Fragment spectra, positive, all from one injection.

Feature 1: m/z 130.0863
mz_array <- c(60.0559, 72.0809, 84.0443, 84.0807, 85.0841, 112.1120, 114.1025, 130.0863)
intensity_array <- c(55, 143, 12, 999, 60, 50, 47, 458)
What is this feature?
[M+H]+ of C6H11NO2; best candidate, uncertain: Pipecolic acid, O=C(O)C1CCCCN1. Class: Carboxylic acids and derivatives. Confidence 0.63. Elutes at 0.2 min.
Peak formulas, by exact mass: 72.0809 C4H10N+ loss of C2H2O2; 84.0807 C5H10N+ loss of CH2O2; 130.0863 precursor
Ranked candidates for C6H11NO2 [M+H]+: Pipecolic acid, O=C(O)C1CCCCN1 (0.63); other (0.37)

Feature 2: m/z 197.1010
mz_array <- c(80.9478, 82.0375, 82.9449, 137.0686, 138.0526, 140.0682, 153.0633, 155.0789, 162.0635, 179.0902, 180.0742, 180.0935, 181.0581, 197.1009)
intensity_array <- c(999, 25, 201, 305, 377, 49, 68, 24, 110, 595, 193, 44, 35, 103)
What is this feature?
Ion C6H14N4NaO2+, likely [M+Na]+ of C6H14N4O2; structure open. Class: Carboxylic acids and derivatives. Confidence 0.98. Elutes at 0.2 min.
Peak formulas, by exact mass: 137.0686 C5H10N2NaO+ loss of CH4N2O; 138.0526 C5H9NNaO2+ loss of CH5N3; 140.0682 C5H11NNaO2+ loss of CH3N3; 153.0633 C5H10N2NaO2+ loss of CH4N2; 179.0902 C6H12N4NaO+ loss of H2O; 180.0742 C6H11N3NaO2+ loss of NH3; 197.1009 precursor
Ranked candidates for C6H14N4O2 [M+Na]+: Arginine, NC(N)=NCCCC(N)C(=O)O (0.28); other (0.72)

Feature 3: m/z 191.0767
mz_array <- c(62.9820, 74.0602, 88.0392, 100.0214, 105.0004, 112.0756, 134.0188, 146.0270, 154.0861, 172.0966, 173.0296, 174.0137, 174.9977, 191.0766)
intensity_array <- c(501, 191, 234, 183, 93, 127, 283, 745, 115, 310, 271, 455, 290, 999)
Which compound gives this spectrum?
By mass alone: 112.0756 C6H10NO+, 88.0392 C3H6NO2+. Elutes at 0.2 min.

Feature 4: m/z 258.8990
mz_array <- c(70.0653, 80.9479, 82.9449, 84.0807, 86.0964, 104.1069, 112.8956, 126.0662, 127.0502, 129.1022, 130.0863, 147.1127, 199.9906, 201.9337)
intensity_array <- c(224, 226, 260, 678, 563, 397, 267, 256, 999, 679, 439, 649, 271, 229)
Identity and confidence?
Unknown. Elutes at 0.2 min.

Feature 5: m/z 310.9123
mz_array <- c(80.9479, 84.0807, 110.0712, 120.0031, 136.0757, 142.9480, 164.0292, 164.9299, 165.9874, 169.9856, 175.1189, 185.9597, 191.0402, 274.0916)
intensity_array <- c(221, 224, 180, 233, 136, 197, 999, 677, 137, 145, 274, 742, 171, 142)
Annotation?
Reads as inorganic or metal-containing ion. A better scan would help confirm this. Confidence 0.78. Elutes at 0.2 min.

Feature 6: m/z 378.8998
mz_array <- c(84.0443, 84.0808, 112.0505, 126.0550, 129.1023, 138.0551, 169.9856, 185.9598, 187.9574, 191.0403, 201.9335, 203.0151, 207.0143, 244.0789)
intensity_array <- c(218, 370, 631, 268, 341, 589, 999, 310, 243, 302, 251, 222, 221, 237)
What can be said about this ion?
Reads as inorganic or metal-containing ion. A better scan would help confirm this. Confidence 0.78. Elutes at 0.2 min.

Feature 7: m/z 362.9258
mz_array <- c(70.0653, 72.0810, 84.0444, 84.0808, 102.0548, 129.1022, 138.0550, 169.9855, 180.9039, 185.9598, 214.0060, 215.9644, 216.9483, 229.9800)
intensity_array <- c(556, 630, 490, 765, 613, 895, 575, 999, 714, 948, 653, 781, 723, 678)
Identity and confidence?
Reads as inorganic or metal-containing ion. A better scan would help confirm this. Confidence 0.78. Elutes at 0.3 min.

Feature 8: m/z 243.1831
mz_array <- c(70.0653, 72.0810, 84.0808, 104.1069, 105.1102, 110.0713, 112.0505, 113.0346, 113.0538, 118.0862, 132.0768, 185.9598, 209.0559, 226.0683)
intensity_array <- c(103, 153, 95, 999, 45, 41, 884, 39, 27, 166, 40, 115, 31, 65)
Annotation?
By mass alone: 118.0862 C5H12NO2+, 112.0505 C4H6N3O+, 104.1069 C5H14NO+, 84.0808 C5H10N+, 72.0810 C4H10N+, 70.0653 C4H8N+. Commonly read as 104.1069 (choline), though other structures fit. Elutes at 0.3 min.

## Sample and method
Organism or sample type: Mus sp.
Acquired on: Q Exactive
Material: small intestine lumen contents
Dataset: Mice GI lumen contents
Tags: Metabolomics, Mice, Mice GI contents
MassIVE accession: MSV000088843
